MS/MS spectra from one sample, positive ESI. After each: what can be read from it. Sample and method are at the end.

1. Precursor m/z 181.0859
81.0337 : 100 <C5H5O+ (C5H8O2 lost)>
164.0342 : 62
136.0394 : 62
137.0599 : 58 <C8H9O2+ (C2H4O lost)>
152.0705 : 42
121.0646 : 25 <C8H9O+ (C2H4O2 lost)>
124.0757 : 22
181.0870 : 18 <C10H13O3+ (precursor)>
98.9755 : 17
136.0760 : 16
149.0600 : 16 <C9H9O2+ (CH4O lost)>
85.0288 : 15 <C4H5O2+ (C6H8O lost)>
116.9723 : 14
91.0546 : 14 <C7H7+ (C3H6O3 lost)>
119.0496 : 13 <C8H7O+ (C2H6O2 lost)>
151.0760 : 13 <C9H11O2+ (CH2O lost)>
125.0601 : 12 <C7H9O2+ (C3H4O lost)>
111.0442 : 11 <C6H7O2+ (C4H6O lost)>
109.0287 : 11 <C6H5O2+ (C4H8O lost)>
116.9864 : 11
93.0701 : 11 <C7H9+ (C3H4O3 lost)>
149.0234 : 6
65.0391 : 6 <C5H5+ (C5H8O3 lost)>
152.0350 : 6
153.0549 : 6 <C8H9O3+ (C2H4 lost)>
134.9968 : 5
135.0808 : 5 <C9H11O+ (CH2O2 lost)>
53.0393 : 5 <C4H5+ (C6H8O3 lost)>
Interpretation: Likely formula C10H12O3 ([M+H]+, ion C10H13O3+). Estimated probability 0.76. tR 39 s.
Structure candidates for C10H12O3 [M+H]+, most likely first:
Coniferyl alcohol, COc1cc(C=CCO)ccc1O (0.18)
none of these (0.82)

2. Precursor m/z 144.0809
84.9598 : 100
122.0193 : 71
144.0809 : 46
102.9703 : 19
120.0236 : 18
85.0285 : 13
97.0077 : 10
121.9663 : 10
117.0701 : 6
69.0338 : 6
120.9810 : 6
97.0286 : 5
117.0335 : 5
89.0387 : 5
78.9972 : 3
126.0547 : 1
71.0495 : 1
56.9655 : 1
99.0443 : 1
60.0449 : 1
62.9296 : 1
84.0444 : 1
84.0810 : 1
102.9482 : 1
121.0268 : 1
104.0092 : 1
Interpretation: Ion formula probably C10H10N+. This spectrum alone may not be enough to confirm it. Much of the strong signal is not assigned to this ion. tR 54 s.

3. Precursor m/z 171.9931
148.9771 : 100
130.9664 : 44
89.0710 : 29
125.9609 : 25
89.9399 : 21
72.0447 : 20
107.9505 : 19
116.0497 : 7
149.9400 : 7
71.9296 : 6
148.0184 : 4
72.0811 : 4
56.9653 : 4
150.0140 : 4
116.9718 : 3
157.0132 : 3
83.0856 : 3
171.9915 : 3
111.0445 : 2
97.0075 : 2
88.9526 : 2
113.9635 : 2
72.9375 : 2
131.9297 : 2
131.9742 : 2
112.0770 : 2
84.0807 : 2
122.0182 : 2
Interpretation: Reads as inorganic or metal-containing ion. Estimated probability 0.80. tR 51 s.

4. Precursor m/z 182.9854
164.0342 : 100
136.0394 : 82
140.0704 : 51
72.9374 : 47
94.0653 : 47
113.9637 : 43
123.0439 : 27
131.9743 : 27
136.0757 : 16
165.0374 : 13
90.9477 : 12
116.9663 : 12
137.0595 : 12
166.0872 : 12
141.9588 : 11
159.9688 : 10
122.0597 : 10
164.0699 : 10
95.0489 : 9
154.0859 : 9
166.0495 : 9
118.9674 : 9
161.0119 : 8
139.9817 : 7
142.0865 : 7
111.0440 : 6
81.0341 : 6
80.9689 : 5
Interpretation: Reads as inorganic or metal-containing ion. A better scan would help confirm this. Estimated probability 0.78. tR 43 s.

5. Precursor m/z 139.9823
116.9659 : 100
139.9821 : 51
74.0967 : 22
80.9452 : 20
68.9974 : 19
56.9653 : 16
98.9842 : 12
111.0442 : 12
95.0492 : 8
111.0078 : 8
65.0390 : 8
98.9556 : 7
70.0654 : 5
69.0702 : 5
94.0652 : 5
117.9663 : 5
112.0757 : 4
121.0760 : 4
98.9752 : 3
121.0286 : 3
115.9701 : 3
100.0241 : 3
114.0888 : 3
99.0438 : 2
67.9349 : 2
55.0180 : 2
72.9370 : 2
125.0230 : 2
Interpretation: Reads as inorganic or metal-containing ion. A better scan would help confirm this. Estimated probability 0.78. tR 39 s.

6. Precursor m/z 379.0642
233.0267 : 100 <C6H10NaO8+ (C9H6O2 lost)>
147.0441 : 74 <C9H7O2+>
169.0261 : 38 <C9H6NaO2+>
379.0617 : 23 <C15H16NaO10+ (precursor)>
215.0163 : 8 <C6H8NaO7+ (C9H8O3 lost)>
119.0488 : 5 <C8H7O+>
361.0537 : 3
148.0473 : 2
84.0809 : 2
234.0303 : 2
187.0210 : 2
315.8663 : 1
96.9514 : 1
134.1329 : 1
240.2750 : 1
Interpretation: [M+Na]+ of C15H16O10; best candidate, uncertain: Coumaroyl + C6H9O8, O=C(C=Cc1ccc(O)cc1)OC(C(=O)O)C(O)C(O)C(O)C(=O)O. Estimated probability 0.67. tR 46 s.
Structure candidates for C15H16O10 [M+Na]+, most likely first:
Coumaroyl + C6H9O8, O=C(C=Cc1ccc(O)cc1)OC(C(=O)O)C(O)C(O)C(O)C(=O)O (0.67)
none of these (0.33)

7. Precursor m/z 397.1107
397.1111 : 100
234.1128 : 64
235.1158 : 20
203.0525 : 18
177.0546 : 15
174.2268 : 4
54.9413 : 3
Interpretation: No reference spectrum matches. Formula: undetermined. tR 42 s.

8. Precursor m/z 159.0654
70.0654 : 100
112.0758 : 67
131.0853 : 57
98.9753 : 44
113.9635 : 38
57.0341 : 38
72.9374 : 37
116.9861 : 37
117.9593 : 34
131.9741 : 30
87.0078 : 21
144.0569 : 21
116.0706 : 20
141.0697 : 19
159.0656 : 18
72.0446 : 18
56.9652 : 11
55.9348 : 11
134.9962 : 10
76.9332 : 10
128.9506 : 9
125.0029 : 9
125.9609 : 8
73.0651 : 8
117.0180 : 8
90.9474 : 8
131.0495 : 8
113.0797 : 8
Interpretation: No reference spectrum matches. Formula: undetermined. By mass alone: 87.0078 C3H3O3+, 73.0651 C4H9O+, 57.0341 C3H5O+. tR 39 s.

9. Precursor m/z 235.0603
133.0648 : 100 <C9H9O+ (C3H2O4 lost)>
145.0648 : 81 <C10H9O+ (C2H2O4 lost)>
235.0602 : 72 <C12H11O5+ (precursor)>
161.0596 : 67 <C10H9O2+ (C2H2O3 lost)>
189.0547 : 59 <C11H9O3+ (CH2O2 lost)>
117.0699 : 25 <C9H9+ (C3H2O5 lost)>
171.0440 : 15 <C11H7O2+ (CH2O2 + H2O lost)>
217.0971 : 13
147.0441 : 13 <C9H7O2+ (C3H4O3 lost)>
199.0390 : 12 <C12H7O3+ (2 H2O lost)>
103.0542 : 11 <C8H7+ (C4H4O5 lost)>
131.0489 : 9 <C9H7O+ (C3H4O4 lost)>
107.0491 : 8 <C7H7O+ (C5H4O4 lost)>
217.0491 : 8 <C12H9O4+ (H2O lost)>
193.9300 : 8
163.0749 : 7 <C10H11O2+ (C2O3 lost)>
177.0546 : 5 <C10H9O3+ (C2H2O2 lost)>
105.0699 : 5 <C8H9+ (C4H2O5 lost)>
134.0682 : 5
173.0602 : 4 <C11H9O2+ (CH2O3 lost)>
205.0497 : 4
190.0866 : 3
147.0807 : 3
211.9403 : 3
150.0561 : 3
155.0602 : 3
119.0862 : 3
175.0385 : 2
Interpretation: Likely formula C12H10O5 ([M+H]+, ion C12H11O5+). Estimated probability 0.85. tR 39 s.

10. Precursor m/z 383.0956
383.0949 : 100 <C15H20NaO10+ (precursor)>
185.0418 : 22 <C6H10NaO5+ (C9H10O5 lost)>
221.0420 : 16 <C9H10NaO5+ (C6H10O5 lost)>
222.1361 : 3
252.0713 : 2
274.0654 : 2
235.2655 : 2
62.9931 : 2
365.6833 : 2
163.9710 : 1
Interpretation: [M+Na]+ of C15H20O10; probably COc1cc(C(=O)OC2OC(CO)C(O)C(O)C2O)cc(O)c1OC or a near isomer. Estimated probability 0.87. tR 49 s.
Structure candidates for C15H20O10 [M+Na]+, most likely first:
Benzoic acid + 1O, 2MeO, O-Hex, COc1cc(C(=O)OC2OC(CO)C(O)C(O)C2O)cc(OC)c1O (0.11)
Glucosyringic acid, COc1cc(C(=O)O)cc(OC)c1OC1OC(CO)C(O)C(O)C1O (0.10)
COc1cc(C(=O)OC2OC(CO)C(O)C(O)C2O)cc(O)c1OC (0.05)
none of these (0.74)

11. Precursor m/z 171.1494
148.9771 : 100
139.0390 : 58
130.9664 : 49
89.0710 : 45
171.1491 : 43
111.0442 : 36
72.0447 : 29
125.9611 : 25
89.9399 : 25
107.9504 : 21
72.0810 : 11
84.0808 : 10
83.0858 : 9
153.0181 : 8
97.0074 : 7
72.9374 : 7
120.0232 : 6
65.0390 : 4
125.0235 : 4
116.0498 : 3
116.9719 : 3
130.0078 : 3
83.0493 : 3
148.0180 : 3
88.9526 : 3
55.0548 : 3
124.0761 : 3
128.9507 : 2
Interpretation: The ion is C9H19N2O+. Much of the strong signal is not assigned to this ion. tR 43 s.

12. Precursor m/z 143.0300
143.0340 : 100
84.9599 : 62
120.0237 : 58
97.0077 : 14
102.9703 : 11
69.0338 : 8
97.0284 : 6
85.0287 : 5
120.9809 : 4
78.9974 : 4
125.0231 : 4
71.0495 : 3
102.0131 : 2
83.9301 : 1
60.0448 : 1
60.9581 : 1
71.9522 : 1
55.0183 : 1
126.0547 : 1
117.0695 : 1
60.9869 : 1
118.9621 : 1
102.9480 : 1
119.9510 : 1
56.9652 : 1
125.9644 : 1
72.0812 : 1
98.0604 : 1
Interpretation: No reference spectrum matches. Formula: undetermined. tR 53 s.

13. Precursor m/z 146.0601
146.0600 : 100 <C9H8NO+ (precursor)>
122.0193 : 27
119.0492 : 23 <C8H7O+ (HCN lost)>
128.0495 : 16 <C9H6N+ (H2O lost)>
91.0543 : 12 <C7H7+ (C2HNO lost)>
128.9508 : 12
87.0441 : 5
118.0654 : 5 <C8H8N+ (CO lost)>
85.0285 : 4
123.9644 : 4
69.0339 : 3 <C4H5O+ (C5H3N lost)>
117.0700 : 3
97.0077 : 3
121.9661 : 2
97.0285 : 2
88.9683 : 2
55.9349 : 1
123.0223 : 1
103.0542 : 1
72.0811 : 1
119.0853 : 1
128.0193 : 1
70.9581 : 1
105.9546 : 1
124.0152 : 1
100.1123 : 1
99.0439 : 1
127.0393 : 1
Interpretation: The ion is C9H8NO+. Estimated probability 1.00. tR 40 s.

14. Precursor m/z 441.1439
441.1447 : 100 <C18H25N4O7S+ (precursor)>
204.0438 : 83
124.0870 : 52 <C6H10N3+ (piece *Nc1nc(C)cc(C)n1)>
108.0445 : 47 <C6H6NO+>
124.0396 : 25 <C6H6NO2+>
94.0652 : 22 <C6H8N+>
85.0284 : 17 <C4H5O2+>
318.0640 : 8 <C12H16NO7S+ (piece *S(=O)(=O)c1ccc(NC2OC(CO)C(O)C(O)C2O)cc1)>
118.0655 : 7 <C8H8N+>
156.0113 : 6 <C6H6NO2S+>
97.0284 : 6 <C5H5O2+>
321.1010 : 6
408.7950 : 6
376.8299 : 5
122.0599 : 5 <C7H8NO+>
313.9947 : 5
238.1101 : 5
287.0697 : 5 <C11H15N2O5S+ (C7H10N2O2 lost)>
Interpretation: [M+H]+ of C18H24N4O7S, probably Cc1cc(C)nc(NS(=O)(=O)c2ccc(NC3OC(CO)C(O)C(O)C3O)cc2)n1. Class: Benzene and substituted derivatives. Estimated probability 0.71. tR 52 s.
Structure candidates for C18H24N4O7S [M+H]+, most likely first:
Cc1cc(C)nc(NS(=O)(=O)c2ccc(NC3OC(CO)C(O)C(O)C3O)cc2)n1 (0.71)
none of these (0.29)

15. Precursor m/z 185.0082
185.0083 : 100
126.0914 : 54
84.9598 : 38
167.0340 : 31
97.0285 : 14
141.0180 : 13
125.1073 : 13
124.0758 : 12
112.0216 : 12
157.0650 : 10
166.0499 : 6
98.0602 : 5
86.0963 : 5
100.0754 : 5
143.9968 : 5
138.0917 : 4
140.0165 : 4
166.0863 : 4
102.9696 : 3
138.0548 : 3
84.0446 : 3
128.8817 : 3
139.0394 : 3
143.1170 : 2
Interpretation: Ion formula probably C7H5O6+. This spectrum alone may not be enough to confirm it. Much of the strong signal is not assigned to this ion. tR 41 s.

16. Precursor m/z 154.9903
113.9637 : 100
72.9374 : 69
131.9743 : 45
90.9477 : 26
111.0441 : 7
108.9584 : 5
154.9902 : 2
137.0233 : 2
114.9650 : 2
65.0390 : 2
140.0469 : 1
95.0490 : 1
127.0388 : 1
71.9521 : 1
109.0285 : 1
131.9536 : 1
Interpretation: Reads as inorganic or metal-containing ion. Estimated probability 0.80. tR 40 s.

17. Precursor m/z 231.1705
86.0965 : 100 <C5H12N+ (C6H11NO3 lost)>
72.0810 : 60 <C4H10N+ (C7H13NO3 lost)>
186.0220 : 21
208.0539 : 6
231.1701 : 6 <C11H23N2O3+ (precursor)>
69.0340 : 6 <C4H5O+ (C7H18N2O2 lost)>
118.0870 : 6 <C5H12NO2+ (C6H11NO lost)>
116.9859 : 5
85.0284 : 5 <C4H5O2+ (C7H18N2O lost)>
87.1003 : 4
62.0604 : 4 <C2H8NO+ (C9H15NO2 lost)>
106.9008 : 4
56.9767 : 4
53.0440 : 4
53.9672 : 3
Interpretation: Tentatively ValylIsoleucine, CCC(C)C(NC(=O)C(N)C(C)C)C(=O)O or a related isomer (C11H22N2O3, [M+H]+). Class: Carboxylic acids and derivatives. Estimated probability 0.52. tR 49 s.

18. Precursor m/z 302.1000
151.0392 : 100 <C8H7O3+ (C6H10NNaO2 lost)>
179.0705 : 94 <C10H11O3+ (C4H6NNaO2 lost)>
137.0604 : 27 <C8H9O2+ (C6H8NNaO3 lost)>
302.1029 : 23 <C14H17NNaO5+ (precursor)>
70.0657 : 19 <C4H8N+>
139.0368 : 8 <C5H8NaO3+ (C9H9NO2 lost)>
152.0431 : 5
239.9575 : 5
133.0375 : 4
99.0252 : 4
Interpretation: Ion formula probably C14H17NNaO5+. This ion alone may not settle the call. Estimated probability 0.57. tR 50 s.

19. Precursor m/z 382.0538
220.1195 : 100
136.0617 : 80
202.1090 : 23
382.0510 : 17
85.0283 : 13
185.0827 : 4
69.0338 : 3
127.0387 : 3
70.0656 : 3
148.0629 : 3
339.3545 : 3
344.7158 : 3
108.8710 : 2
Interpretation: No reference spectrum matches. Candidate ion formulas, none certain: C11H14N5NaO7P+ (score 0.12, explains 89%). By mass alone: 136.0617 C5H6N5+, 85.0283 C4H5O2+. Possible markers: 136.0617 (protonated adenine). tR 38 s.

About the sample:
Source given for the study: C57BL/6N
Acquired on: Q Exactive
Study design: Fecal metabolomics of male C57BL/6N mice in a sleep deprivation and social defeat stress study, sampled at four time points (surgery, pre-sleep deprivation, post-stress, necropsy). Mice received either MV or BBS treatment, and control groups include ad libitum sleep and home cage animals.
Extract: methanol-water (1:1)
Latitude and longitude as deposited: 42.06 N, 87.67 W
Method: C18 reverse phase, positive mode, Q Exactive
Material: rodent bedding
Time: pre sleep deprivation
Study: ONR Primary - Stool
